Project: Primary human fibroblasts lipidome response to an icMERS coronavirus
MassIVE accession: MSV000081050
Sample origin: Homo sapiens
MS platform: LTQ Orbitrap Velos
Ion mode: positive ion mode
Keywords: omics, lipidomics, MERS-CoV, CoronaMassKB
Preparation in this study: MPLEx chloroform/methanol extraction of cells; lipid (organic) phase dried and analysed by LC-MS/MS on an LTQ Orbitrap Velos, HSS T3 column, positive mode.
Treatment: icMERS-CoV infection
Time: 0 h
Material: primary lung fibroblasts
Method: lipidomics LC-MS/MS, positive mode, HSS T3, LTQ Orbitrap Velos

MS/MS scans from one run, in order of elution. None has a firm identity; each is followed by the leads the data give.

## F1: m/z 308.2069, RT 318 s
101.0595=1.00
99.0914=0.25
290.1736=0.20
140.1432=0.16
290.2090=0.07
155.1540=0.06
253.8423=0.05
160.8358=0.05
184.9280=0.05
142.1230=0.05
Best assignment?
Fragments with one fitting formula: 140.1432 C9H18N+. Tentative formulas, best first: C14H30NO6+ (score 0.61, explains 50%). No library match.

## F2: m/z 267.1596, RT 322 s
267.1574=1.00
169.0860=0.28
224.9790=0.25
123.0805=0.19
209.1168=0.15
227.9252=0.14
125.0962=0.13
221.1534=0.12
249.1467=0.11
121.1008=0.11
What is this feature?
Losses from the precursor: CH2O2 to 221.1534, C6H10O4 to 121.1008. Fragments with one fitting formula: 125.0962 C8H13O+, 123.0805 C8H11O+, 121.1008 C9H13+. Formula: undetermined. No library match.

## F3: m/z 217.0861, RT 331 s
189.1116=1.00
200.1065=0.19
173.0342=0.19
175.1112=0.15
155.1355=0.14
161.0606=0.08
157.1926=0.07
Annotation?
Ion formula C13H13O3+; adduct and structure open. This scan alone may not settle the call. Some main peaks are unassigned, so the spectrum may be mixed.

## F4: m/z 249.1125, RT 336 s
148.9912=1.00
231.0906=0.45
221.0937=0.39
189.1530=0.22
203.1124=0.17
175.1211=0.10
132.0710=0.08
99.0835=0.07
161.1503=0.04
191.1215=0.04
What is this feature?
Ion formula C14H17O4+; adduct and structure open. This scan alone may not settle the call. Some main peaks are unassigned, so the spectrum may be mixed.

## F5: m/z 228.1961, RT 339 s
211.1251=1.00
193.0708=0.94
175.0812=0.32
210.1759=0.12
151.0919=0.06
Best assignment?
Ion formula C13H26NO2+; adduct and structure open. This scan alone may not settle the call. Some main peaks are unassigned, so the spectrum may be mixed.

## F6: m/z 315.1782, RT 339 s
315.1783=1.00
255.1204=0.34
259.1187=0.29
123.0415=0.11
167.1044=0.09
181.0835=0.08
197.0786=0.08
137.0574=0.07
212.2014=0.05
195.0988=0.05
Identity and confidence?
Tentative composition C14H28NaO6+. (p = 0.63)

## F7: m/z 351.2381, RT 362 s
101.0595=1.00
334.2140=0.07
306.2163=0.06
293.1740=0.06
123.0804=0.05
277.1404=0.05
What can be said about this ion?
Tentative formulas, best first: C18H31N4O3+ (score 0.67, explains 59%); C17H35O7+ (score 0.32, explains 36%). If right, neutral C18H30N4O3, [M+H]+. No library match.

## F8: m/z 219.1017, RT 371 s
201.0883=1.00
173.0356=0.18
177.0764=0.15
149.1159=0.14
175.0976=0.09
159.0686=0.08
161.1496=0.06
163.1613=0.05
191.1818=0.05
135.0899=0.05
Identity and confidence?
Ion formula C13H15O3+; adduct and structure open. This scan alone may not settle the call.
